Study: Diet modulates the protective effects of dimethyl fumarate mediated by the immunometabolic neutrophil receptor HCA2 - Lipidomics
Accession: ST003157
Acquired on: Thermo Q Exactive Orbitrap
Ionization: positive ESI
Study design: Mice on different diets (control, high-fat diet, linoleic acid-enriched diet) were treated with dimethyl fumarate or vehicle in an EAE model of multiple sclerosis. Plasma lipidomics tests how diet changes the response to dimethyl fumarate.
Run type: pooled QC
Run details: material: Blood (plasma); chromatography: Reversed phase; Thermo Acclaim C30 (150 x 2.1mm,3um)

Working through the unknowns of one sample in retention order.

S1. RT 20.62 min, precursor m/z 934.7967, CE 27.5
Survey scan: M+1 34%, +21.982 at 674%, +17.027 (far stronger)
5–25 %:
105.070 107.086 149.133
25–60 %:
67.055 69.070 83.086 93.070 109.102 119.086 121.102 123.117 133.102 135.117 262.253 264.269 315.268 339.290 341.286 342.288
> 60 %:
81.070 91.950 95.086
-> Ion formula probably C61H105O6+.

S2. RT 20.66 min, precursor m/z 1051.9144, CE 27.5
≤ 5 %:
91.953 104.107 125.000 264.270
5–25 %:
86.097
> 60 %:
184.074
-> Likely formula C63H120NO7P ([M+NH4]+, ion C63H124N2O7P+).
Candidates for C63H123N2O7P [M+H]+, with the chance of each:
- CCCCCCCCC=CCCCCCCCCCCCCCC(=O)OC(C=CCCCCCCCCCCCCC)C(COP(=O)([O-])OCC[N+](C)(C)C)NC(=O)CCCCCCCCCCCCCCC 6%
- CCCCCCCCC=CCCCCCCCCCCCC(=O)OC(C=CCCCCCCCCCCCCC)C(COP(=O)([O-])OCC[N+](C)(C)C)NC(=O)CCCCCCCCCCCCCCCCC 4%
- none of these 90%
Peak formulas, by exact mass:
- 86.097: C5H12N+
- 184.074: C5H15NO4P+

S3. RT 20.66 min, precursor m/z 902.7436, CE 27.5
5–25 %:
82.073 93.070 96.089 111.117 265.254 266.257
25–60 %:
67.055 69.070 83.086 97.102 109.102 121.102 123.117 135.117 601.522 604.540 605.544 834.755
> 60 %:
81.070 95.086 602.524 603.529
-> Fragments with one fitting formula: 135.117 C10H15+, 123.117 C9H15+, 121.102 C9H13+, 111.117 C8H15+, 109.102 C8H13+, 97.102 C7H13+, 95.086 C7H11+, 93.070 C7H9+, 83.086 C6H11+, 81.070 C6H9+, 69.070 C5H9+, 67.055 C5H7+. The spectrum may be mixed.
